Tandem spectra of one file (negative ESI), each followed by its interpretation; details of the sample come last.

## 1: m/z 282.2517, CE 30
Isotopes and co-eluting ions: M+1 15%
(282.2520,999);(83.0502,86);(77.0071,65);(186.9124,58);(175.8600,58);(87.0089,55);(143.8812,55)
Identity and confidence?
Tentative composition C18H33O2-. What was isolated is the M+1 isotope of that ion. It comes off at 11.9 min.

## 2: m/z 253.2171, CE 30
(253.2176,999) C16H29O2- (precursor);(209.1549,988) C13H21O2- loss of C3H8;(65.2233,142);(124.1181,137);(116.6316,127)
What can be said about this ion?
C16H29O2-; most likely C16H30O2 as [M-H]-. No structure assigned. This scan alone may not settle the call. Confidence 0.71. The spectrum may be mixed. It comes off at 11.9 min.

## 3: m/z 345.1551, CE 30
(59.0139,999) C2H3O2-;(97.0659,317) C6H9O-;(345.1553,286) C16H25O8- (precursor);(99.0452,253) C5H7O2-;(57.0347,187) C3H5O-;(87.0089,178) C3H3O3-;(93.8778,160);(94.1148,155)
What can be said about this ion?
Tentative composition C16H25O8-. Confidence 0.81. The spectrum may be mixed. It comes off at 11.9 min.

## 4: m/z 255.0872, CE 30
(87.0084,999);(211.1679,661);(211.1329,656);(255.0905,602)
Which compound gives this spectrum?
Ion formula C12H15O6-; adduct and structure open. The spectrum may be mixed. It comes off at 11.9 min.

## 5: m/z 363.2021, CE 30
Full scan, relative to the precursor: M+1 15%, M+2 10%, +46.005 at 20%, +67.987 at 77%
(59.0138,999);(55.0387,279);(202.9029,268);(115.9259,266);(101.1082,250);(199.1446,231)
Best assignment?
Ion formula C17H31O8-; adduct and structure open. This scan alone may not settle the call. It comes off at 11.9 min.

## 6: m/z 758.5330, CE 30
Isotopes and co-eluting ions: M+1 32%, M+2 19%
(269.2489,999) C17H33O2-;(281.2484,478) C18H33O2-;(241.2173,85) C15H29O2-;(152.9961,76) C3H6O5P-;(283.2660,74);(255.2338,74) C16H31O2-;(270.2536,55);(269.2859,54) C18H37O-;(484.7890,51);(501.9837,46)
Annotation?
C41H77NO9P-; most likely C41H78NO9P as [M-H]-. No structure assigned. Confidence 0.71. It comes off at 11.9 min.

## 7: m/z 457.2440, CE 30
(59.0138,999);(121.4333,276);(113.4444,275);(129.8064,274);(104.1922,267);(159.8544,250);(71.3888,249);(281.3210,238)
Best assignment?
Tentative composition C23H37O9-. This scan alone may not settle the call. Much of the strong signal is not assigned to this ion. The spectrum may be mixed. It comes off at 11.9 min.

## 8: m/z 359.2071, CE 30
(59.0139,999) C2H3O2-;(87.0091,131) C3H3O3-;(149.6170,118);(91.4501,99);(99.5947,94);(76.3372,94);(57.1432,92);(58.0980,90);(118.6658,90);(143.7838,86)
Annotation?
Ion formula C18H31O7-; adduct and structure open. Confidence 0.98. The spectrum may be mixed. It comes off at 11.9 min.

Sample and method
Instrument: Thermo Orbitrap ID-X Tribrid
Method: negative mode lipidomics, C18
Run type: pooled QC
Run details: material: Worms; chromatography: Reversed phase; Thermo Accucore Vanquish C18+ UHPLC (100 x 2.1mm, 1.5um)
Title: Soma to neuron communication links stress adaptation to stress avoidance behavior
